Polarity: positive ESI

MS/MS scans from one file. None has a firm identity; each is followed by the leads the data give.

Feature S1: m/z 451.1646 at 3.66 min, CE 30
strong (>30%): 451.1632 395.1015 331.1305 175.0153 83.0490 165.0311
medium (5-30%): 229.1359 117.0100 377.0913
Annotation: Losses from the precursor: C4H8 to 395.1015. Small ions: 83.0490 C5H7O+.

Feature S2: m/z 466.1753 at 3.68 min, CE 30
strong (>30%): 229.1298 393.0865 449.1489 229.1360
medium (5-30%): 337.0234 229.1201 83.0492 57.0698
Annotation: Losses from the precursor: NH3 to 449.1489. Small ions: 83.0492 C5H7O+, 57.0698 C4H9+.

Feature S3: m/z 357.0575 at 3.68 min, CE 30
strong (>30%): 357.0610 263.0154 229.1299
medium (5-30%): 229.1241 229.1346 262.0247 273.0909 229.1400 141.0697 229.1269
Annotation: Small ions: 141.0697 C11H9+.

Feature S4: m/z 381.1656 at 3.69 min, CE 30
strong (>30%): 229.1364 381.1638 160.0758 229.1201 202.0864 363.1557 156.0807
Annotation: Likely formula C18H24N2O7 ([M+H]+, ion C18H25N2O7+). Confidence 0.84.
Assigned peaks: 156.0807 = C11H10N+; 160.0758 = C10H10NO+; 202.0864 = C12H12NO2+; 363.1557 = C18H23N2O6+; 381.1638 = C18H25N2O7+ (precursor)

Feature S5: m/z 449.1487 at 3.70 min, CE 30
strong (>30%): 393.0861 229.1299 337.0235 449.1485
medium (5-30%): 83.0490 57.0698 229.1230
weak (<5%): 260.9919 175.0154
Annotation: Losses from the precursor: C4H8 to 393.0861. Small ions: 83.0490 C5H7O+, 57.0698 C4H9+.

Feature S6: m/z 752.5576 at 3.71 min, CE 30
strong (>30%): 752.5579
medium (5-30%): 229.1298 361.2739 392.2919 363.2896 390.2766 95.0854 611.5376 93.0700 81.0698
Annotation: Likely formula C43H78NO7P ([M+H]+, ion C43H79NO7P+). Likely class: Glycerophospholipids. Confidence 0.96.
Assigned peaks: 81.0698 = C6H9+; 93.0700 = C7H9+; 95.0854 = C7H11+; 361.2739 = C23H37O3+; 363.2896 = C23H39O3+; 390.2766 = C20H41NO4P+; 392.2919 = C20H43NO4P+; 611.5376 = C41H71O3+; 752.5579 = C43H79NO7P+ (precursor)

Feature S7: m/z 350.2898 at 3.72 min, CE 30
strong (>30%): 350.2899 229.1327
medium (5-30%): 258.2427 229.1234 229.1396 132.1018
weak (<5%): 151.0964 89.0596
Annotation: Tentative composition C18H40NO5+. Another ion of the same compound would help confirm this.

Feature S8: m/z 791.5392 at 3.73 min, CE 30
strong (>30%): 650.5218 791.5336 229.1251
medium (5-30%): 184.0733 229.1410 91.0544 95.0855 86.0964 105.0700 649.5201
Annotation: Tentative composition C45H77NO8P+. What was isolated is the M+1 isotope of that ion.

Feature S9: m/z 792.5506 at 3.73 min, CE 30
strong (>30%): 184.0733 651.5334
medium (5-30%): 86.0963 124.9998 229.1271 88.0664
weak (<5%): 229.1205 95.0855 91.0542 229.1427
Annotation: Tentative composition C45H79NO8P+. Likely class: Glycerophospholipids. Confidence 0.85.
Assigned peaks: 86.0963 = C5H12N+; 95.0855 = C7H11+; 124.9998 = C2H6O4P+; 184.0733 = C5H15NO4P+; 651.5334 = C43H71O4+

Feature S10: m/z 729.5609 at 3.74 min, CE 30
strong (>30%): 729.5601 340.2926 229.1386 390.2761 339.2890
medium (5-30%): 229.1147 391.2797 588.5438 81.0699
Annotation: Composition C41H79NO7P+; not identified further. What was isolated is the M+1 isotope of that ion.

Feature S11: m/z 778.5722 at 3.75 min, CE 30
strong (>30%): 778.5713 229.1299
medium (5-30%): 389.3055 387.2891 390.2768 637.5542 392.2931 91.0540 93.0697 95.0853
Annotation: Likely formula C45H80NO7P ([M+H]+, ion C45H81NO7P+). Likely class: Glycerophospholipids. Confidence 0.84.
Assigned peaks: 91.0540 = C7H7+; 93.0697 = C7H9+; 95.0853 = C7H11+; 387.2891 = C25H39O3+; 389.3055 = C25H41O3+; 390.2768 = C20H41NO4P+; 392.2931 = C20H43NO4P+; 637.5542 = C43H73O3+; 778.5713 = C45H81NO7P+ (precursor)

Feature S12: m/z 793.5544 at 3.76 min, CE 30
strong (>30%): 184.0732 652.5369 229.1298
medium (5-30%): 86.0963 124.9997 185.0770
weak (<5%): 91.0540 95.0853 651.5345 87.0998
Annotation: Tentative composition C45H79NO8P+. Likely class: Glycerophospholipids. What was isolated is the M+1 isotope of that ion. Confidence 0.74.

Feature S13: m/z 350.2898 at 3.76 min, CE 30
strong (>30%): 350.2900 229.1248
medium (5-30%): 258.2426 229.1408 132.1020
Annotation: Tentative composition C18H40NO5+. Another ion of the same compound would help confirm this.

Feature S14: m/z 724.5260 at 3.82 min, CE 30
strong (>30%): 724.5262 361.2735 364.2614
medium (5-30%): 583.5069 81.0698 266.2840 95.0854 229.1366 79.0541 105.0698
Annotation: A weak lead: PE O-36:5, C41H74NO7P, [M+H]+. Confidence 0.53.
Assigned peaks: 79.0541 = C6H7+; 81.0698 = C6H9+; 95.0854 = C7H11+; 105.0698 = C8H9+; 266.2840 = C18H36N+; 361.2735 = C23H37O3+; 364.2614 = C18H39NO4P+; 583.5069 = C39H67O3+; 724.5262 = C41H75NO7P+ (precursor)

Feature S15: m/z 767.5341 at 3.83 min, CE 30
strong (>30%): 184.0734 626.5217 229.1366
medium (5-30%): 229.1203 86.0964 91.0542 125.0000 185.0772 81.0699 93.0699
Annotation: Small ions: 93.0699 C7H9+, 91.0542 C7H7+, 86.0964 C5H12N+, 81.0699 C6H9+.
